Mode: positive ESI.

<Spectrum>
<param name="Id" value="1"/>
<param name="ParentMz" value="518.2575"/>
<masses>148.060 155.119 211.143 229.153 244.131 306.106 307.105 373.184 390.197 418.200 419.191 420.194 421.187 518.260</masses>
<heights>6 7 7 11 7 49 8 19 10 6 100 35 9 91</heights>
<assignment>"" "C8H15N2O+" "" "" "" "" "C13H15N4O5+" "" "" "C21H28N3O6+" "" "" "" "precursor"</assignment>
</Spectrum>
C23H37N5NaO7+; most likely C23H37N5O7 as [M+Na]+. No structure assigned. This scan alone may not settle the call. tR 3.3 min.

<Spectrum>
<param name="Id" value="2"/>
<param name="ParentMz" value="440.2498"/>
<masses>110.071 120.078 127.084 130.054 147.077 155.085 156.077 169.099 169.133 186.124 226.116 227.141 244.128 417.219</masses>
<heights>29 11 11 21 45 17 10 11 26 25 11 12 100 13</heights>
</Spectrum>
No confident match or formula. tR 3.1 min.

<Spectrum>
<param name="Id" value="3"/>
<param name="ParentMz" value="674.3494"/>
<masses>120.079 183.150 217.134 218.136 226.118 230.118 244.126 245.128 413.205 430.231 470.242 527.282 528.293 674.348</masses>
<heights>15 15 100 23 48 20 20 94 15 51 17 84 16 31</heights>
<assignment>"C8H10N+" "C10H19N2O+" "C13H17N2O+" "" "C10H16N3O3+" "" "C5H18N5O6+" "C14H17N2O2+" "" "" "" "" "C26H38N7O5+" "precursor"</assignment>
</Spectrum>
[M+H]+ of C32H47N7O9; probably CC(C)C(NC(=O)C(CO)NC(=O)C(CCC(N)=O)NC(=O)C1CCCN1C(=O)C1CCCN1C(=O)C(N)Cc1ccccc1)C(=O)O or a near isomer. tR 3.4 min.
Possible structures for C32H47N7O9 [M+H]+ (probability): CC(C)C(NC(=O)C(CO)NC(=O)C(CCC(N)=O)NC(=O)C1CCCN1C(=O)C1CCCN1C(=O)C(N)Cc1ccccc1)C(=O)O 71%; none of these 29%

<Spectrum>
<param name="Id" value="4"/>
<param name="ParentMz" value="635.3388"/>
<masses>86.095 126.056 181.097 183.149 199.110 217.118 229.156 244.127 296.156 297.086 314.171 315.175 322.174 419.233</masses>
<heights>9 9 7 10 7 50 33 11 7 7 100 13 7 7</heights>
<assignment>"C5H12N+" "C6H8NO2+" "C9H13N2O2+" "C10H19N2O+" "" "" "C11H21N2O3+" "" "C9H22N5O6+" "" "" "" "" "C21H31N4O5+"</assignment>
</Spectrum>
C30H47N6O9+; most likely C30H46N6O9 as [M+H]+. No structure assigned. This scan alone may not settle the call. tR 3.1 min.

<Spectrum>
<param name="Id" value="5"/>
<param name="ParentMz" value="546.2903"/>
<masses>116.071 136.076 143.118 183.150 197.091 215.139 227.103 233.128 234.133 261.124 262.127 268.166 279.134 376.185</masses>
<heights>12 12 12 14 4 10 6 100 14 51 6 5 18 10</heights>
<assignment>"C5H10NO2+" "C8H10NO+" "C7H15N2O+" "C10H19N2O+" "C9H13N2O3+" "C10H19N2O3+" "C10H15N2O4+" "C13H17N2O2+" "" "C14H17N2O3+" "" "" "C14H19N2O4+" ""</assignment>
</Spectrum>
Tentatively CC(N)C(=O)NC(C(=O)N1CCCC1C(=O)NC(Cc1ccc(O)cc1)C(=O)N1CCCC1C(=O)O)C(C)C or a related isomer (C27H39N5O7, [M+H]+). Likely class: Polypeptides. tR 3.0 min.
Possible structures for C27H39N5O7 [M+H]+ (probability): CC(N)C(=O)NC(C(=O)N1CCCC1C(=O)NC(Cc1ccc(O)cc1)C(=O)N1CCCC1C(=O)O)C(C)C 62%; none of these 38%

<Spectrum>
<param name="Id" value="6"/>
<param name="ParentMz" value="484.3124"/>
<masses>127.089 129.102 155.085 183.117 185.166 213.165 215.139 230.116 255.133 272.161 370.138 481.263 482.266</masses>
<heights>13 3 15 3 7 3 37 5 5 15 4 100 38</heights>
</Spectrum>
C23H42N5O6+; most likely C23H41N5O6 as [M+H]+. No structure assigned. Much of the strong signal is not assigned to this ion. tR 3.1 min.

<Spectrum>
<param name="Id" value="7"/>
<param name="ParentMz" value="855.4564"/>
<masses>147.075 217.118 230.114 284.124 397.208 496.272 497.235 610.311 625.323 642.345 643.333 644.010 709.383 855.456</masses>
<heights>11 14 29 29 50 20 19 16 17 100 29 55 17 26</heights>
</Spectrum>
Fragments with one fitting formula: 147.075 C5H11N2O3+. tR 3.0 min.

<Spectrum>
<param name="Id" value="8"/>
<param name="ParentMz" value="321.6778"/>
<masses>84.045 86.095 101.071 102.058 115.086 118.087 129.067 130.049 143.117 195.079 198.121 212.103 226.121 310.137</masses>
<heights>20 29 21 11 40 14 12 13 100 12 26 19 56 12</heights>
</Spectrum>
Fragments with one fitting formula: 118.087 C5H12NO2+, 115.086 C5H11N2O+, 101.071 C4H9N2O+, 86.095 C5H12N+, 84.045 C4H6NO+. tR 3.0 min.

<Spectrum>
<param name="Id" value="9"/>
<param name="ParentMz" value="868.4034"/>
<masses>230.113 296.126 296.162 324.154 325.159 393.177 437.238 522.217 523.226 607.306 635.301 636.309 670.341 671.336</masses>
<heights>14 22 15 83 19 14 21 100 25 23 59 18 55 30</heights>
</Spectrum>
Best ion formula, uncertain: C37H58N9O15+. tR 3.0 min.

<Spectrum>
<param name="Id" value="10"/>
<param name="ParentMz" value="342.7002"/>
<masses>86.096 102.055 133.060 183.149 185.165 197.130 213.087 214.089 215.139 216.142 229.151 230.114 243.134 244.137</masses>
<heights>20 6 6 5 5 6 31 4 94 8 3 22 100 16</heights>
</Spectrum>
Fragments with one fitting formula: 102.055 C4H8NO2+, 86.096 C5H12N+. tR 3.2 min.

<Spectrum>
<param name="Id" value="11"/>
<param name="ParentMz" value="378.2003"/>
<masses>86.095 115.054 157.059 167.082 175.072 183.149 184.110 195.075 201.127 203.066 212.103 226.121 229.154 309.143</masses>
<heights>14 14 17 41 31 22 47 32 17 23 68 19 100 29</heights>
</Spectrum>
Likely magnesium adduct ion: MgC18H30N2O5+. tR 3.3 min.

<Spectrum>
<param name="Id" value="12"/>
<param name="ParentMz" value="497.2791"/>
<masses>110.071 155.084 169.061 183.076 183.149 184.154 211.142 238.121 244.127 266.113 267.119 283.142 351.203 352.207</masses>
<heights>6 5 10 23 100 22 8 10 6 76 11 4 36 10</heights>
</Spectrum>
C23H38N5O7+; most likely C23H37N5O7 as [M+H]+. No structure assigned. The selected precursor is its M+1 isotope peak. tR 3.3 min.

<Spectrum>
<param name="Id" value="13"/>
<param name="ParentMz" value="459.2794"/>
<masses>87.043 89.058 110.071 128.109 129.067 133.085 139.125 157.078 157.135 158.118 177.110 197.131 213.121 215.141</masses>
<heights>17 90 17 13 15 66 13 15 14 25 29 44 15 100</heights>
<assignment>"C4H7O2+" "C4H9O2+ (*CCOCCO)" "" "" "" "C6H13O3+ (*CCOCCOCCO)" "" "" "" "" "C8H17O4+ (*CCOCCOCCOCCO)" "C15H17+" "" "C15H19O+"</assignment>
</Spectrum>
[M+H]+ of C20H42O11, probably decaethylene glycol, OCCOCCOCCOCCOCCOCCOCCOCCOCCOCCO. tR 3.1 min.
Possible structures for C20H42O11 [M+H]+ (probability): decaethylene glycol, OCCOCCOCCOCCOCCOCCOCCOCCOCCOCCO 82%; none of these 18%

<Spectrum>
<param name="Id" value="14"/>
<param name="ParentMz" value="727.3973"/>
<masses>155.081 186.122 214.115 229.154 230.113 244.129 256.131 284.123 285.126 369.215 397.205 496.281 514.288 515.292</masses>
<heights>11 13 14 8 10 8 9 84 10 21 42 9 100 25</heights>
<assignment>"C7H11N2O2+" "" "" "" "" "" "" "" "" "" "" "" "" ""</assignment>
</Spectrum>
Best ion formula, uncertain: C32H55N8O11+. tR 3.2 min.

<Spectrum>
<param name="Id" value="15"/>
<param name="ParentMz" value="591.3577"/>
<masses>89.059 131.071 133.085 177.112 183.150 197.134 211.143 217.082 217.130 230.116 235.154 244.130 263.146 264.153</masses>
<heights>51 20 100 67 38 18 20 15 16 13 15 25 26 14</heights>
<assignment>"C4H9O2+ (*CCOCCO)" "C6H11O3+" "C6H13O3+ (*CCOCCOCCO)" "C8H17O4+ (*CCOCCOCCOCCO)" "" "C15H17+" "" "" "" "" "C11H23O5+" "" "C12H23O6+" ""</assignment>
</Spectrum>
[M+H]+ of C26H54O14, probably HO-PEG13-OH, OCCOCCOCCOCCOCCOCCOCCOCCOCCOCCOCCOCCOCCO. tR 3.3 min.
Possible structures for C26H54O14 [M+H]+ (probability): HO-PEG13-OH, OCCOCCOCCOCCOCCOCCOCCOCCOCCOCCOCCOCCOCCO 79%; none of these 21%

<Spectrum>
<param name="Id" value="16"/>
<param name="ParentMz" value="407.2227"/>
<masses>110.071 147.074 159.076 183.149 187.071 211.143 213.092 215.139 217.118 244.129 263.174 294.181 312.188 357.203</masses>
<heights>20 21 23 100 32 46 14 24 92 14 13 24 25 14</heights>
<assignment>"" "" "" "" "" "" "C14H13O2+" "" "" "" "" "" "" ""</assignment>
</Spectrum>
Best ion formula, uncertain: C18H32N4NaO5+. Another ion of the same compound would help confirm this. tR 3.0 min.

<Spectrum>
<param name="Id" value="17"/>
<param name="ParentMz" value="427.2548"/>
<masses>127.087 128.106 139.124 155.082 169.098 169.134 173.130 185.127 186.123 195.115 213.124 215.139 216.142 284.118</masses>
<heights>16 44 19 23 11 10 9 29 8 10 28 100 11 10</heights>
<assignment>"C6H11N2O+" "C7H14NO+" "C8H15N2+" "C7H11N2O2+" "C8H13N2O2+" "C9H17N2O+" "C8H17N2O2+" "C9H17N2O2+" "C8H16N3O2+" "" "C10H17N2O3+" "C10H19N2O3+" "" ""</assignment>
</Spectrum>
C20H35N4O6+; most likely C20H34N4O6 as [M+H]+. No structure assigned. This scan alone may not settle the call. tR 3.0 min.

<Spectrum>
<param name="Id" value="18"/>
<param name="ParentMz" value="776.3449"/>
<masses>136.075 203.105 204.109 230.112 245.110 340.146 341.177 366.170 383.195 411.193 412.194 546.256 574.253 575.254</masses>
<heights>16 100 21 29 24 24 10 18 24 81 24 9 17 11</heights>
<assignment>"C8H10NO+" "" "" "" "" "" "" "" "" "" "" "" "" ""</assignment>
</Spectrum>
C35H50N7O13+; most likely C35H49N7O13 as [M+H]+. No structure assigned. This scan alone may not settle the call. tR 3.3 min.

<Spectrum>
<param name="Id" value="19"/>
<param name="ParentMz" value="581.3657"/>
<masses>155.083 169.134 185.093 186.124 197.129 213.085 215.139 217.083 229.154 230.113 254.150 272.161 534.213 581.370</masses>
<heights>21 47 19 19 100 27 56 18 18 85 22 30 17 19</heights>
<assignment>"C7H11N2O2+" "C9H17N2O+" "C8H13N2O3+" "C8H16N3O2+" "C10H17N2O2+" "" "C10H19N2O3+" "" "C11H21N2O3+" "C9H16N3O4+" "C12H20N3O3+" "" "" "precursor"</assignment>
</Spectrum>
Tentatively CC(C)CC(NC(=O)C(NC(=O)C1CCCN1)C(C)C)C(=O)NCC(=O)N1CCCC1C(=O)NC(C(=O)O)C(C)C or a related isomer (C28H48N6O7, [M+H]+). tR 3.4 min.
Possible structures for C28H48N6O7 [M+H]+ (probability): CC(C)CC(NC(=O)C(NC(=O)C1CCCN1)C(C)C)C(=O)NCC(=O)N1CCCC1C(=O)NC(C(=O)O)C(C)C 41%; none of these 59%

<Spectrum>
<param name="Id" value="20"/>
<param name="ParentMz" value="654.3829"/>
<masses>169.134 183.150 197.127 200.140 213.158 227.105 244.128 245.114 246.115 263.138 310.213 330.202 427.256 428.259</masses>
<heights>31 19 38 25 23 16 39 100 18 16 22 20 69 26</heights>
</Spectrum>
Best ion formula, uncertain: C31H53N6O9+. The selected precursor is its M+1 isotope peak. tR 3.2 min.

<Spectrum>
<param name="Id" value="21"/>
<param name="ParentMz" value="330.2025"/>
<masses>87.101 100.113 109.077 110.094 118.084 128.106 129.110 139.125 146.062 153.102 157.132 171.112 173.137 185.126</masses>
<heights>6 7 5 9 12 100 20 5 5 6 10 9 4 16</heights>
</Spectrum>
Fragments with one fitting formula: 118.084 C5H12NO2+, 109.077 C6H9N2+, 100.113 C6H14N+. Candidate ion formulas, none certain: C15H28N3O5+ (score 0.12, explains 66%). tR 3.1 min.

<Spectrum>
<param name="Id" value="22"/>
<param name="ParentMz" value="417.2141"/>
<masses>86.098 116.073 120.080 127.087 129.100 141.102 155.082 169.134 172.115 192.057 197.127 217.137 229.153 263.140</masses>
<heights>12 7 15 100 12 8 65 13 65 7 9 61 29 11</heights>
<assignment>"C5H12N+" "" "C8H10N+" "C6H11N2O+" "" "C7H13N2O+" "C7H11N2O2+" "C9H17N2O+" "" "" "C10H17N2O2+" "" "C11H21N2O3+" ""</assignment>
</Spectrum>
C21H29N4O5+; most likely C21H28N4O5 as [M+H]+. No structure assigned. This scan alone may not settle the call. tR 3.1 min.
Possible structures for C21H28N4O5 [M+H]+ (probability): NCC(=O)N1CCCC1C(=O)NC(Cc1ccccc1)C(=O)N1CCCC1C(=O)O (in silico) 15%; none of these 85%

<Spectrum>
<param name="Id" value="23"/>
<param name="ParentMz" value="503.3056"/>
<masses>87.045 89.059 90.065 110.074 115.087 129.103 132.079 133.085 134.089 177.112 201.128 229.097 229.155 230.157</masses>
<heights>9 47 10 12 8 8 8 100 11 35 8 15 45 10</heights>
<assignment>"C4H7O2+" "C4H9O2+ (*CCOCCO)" "" "" "" "" "" "C6H13O3+ (*CCOCCOCCO)" "" "C8H17O4+ (*CCOCCOCCOCCO)" "C14H17O+" "" "" ""</assignment>
</Spectrum>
[M+H]+ of C22H46O12, probably undecaethylene glycol, OCCOCCOCCOCCOCCOCCOCCOCCOCCOCCOCCO. tR 3.2 min.
Possible structures for C22H46O12 [M+H]+ (probability): undecaethylene glycol, OCCOCCOCCOCCOCCOCCOCCOCCOCCOCCOCCO 83%; none of these 17%

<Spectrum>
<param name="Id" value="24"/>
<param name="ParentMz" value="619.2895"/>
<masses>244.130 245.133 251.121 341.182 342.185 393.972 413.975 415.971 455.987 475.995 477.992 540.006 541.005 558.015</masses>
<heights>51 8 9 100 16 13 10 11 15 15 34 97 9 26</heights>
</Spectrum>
C29H43N6O7S+; most likely C29H42N6O7S as [M+H]+. No structure assigned. Much of the strong signal is not assigned to this ion. tR 3.2 min.

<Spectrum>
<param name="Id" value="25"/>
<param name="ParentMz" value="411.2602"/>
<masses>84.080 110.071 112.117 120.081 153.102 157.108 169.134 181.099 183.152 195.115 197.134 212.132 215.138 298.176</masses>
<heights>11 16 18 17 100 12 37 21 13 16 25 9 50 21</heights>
<assignment>"C5H10N+" "C5H8N3+" "" "C8H10N+" "C8H13N2O+" "C6H13N4O+" "C9H17N2O+" "" "" "" "C15H17+" "" "C10H19N2O3+" "C14H24N3O4+"</assignment>
</Spectrum>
Best ion formula, uncertain: C20H35N4O5+. This scan alone may not settle the call. tR 3.0 min.

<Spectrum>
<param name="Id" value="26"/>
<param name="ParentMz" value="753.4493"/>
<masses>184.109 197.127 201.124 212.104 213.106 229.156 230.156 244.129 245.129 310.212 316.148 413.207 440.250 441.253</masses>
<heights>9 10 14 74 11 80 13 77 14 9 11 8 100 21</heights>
<assignment>"C8H14N3O2+" "" "C9H17N2O3+" "" "" "" "" "" "" "C16H28N3O3+" "" "" "" ""</assignment>
</Spectrum>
C35H61N8O10+; most likely C35H60N8O10 as [M+H]+. No structure assigned. tR 3.3 min.

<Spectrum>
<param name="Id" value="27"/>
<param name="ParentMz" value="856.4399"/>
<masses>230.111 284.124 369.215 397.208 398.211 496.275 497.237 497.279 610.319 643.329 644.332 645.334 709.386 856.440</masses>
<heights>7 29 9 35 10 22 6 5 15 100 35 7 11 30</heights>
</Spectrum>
C37H62N9O14+; most likely C37H61N9O14 as [M+H]+. No structure assigned. tR 3.1 min.
Possible structures for C37H61N9O14 [M+H]+ (probability): CCC(C)C(NC(=O)C(CCC(=O)O)NC(=O)CNC(=O)C1CCCN1C(=O)C(NC(=O)C(N)CC(N)=O)C(C)C)C(=O)NC(C(=O)NC(CCC(=O)O)C(=O)O)C(C)C (in silico) 7%; CC(C)CC(NC(=O)C(CCC(=O)O)NC(=O)CNC(=O)C1CCCN1C(=O)C(NC(=O)C(N)CC(N)=O)C(C)C)C(=O)NC(C(=O)NC(CCC(=O)O)C(=O)O)C(C)C (in silico) 4%; none of these 89%

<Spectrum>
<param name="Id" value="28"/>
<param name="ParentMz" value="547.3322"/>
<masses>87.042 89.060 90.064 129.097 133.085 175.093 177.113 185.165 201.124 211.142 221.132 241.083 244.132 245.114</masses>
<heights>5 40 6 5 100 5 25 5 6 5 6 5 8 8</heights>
<assignment>"" "C4H9O2+ (*CCOCCO)" "" "" "C6H13O3+ (*CCOCCOCCO)" "" "C8H17O4+ (*CCOCCOCCOCCO)" "" "" "" "C17H17+" "" "" "C15H17O3+"</assignment>
</Spectrum>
[M+H]+ of C24H50O13, probably dodecaethylene glycol, OCCOCCOCCOCCOCCOCCOCCOCCOCCOCCOCCOCCO. Likely class: Organooxygen compounds. tR 3.2 min.
Possible structures for C24H50O13 [M+H]+ (probability): dodecaethylene glycol, OCCOCCOCCOCCOCCOCCOCCOCCOCCOCCOCCOCCO 83%; OCCOCCOCCOCCOCCOCCCCOCCOCCOCCOCCOCCOO 4%; none of these 13%

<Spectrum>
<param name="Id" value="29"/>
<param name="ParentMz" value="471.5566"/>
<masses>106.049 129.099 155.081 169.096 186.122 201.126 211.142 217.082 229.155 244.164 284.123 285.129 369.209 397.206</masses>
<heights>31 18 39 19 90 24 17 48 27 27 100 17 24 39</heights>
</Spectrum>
Fragments with one fitting formula: 106.049 C3H8NO3+. tR 3.0 min.

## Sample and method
Acquired on: maXis
Setting: bioreactor
Time: 1 h
Treatment: Leucochoic acid
Study: Bile Acid Bioreactor Samples
Accession: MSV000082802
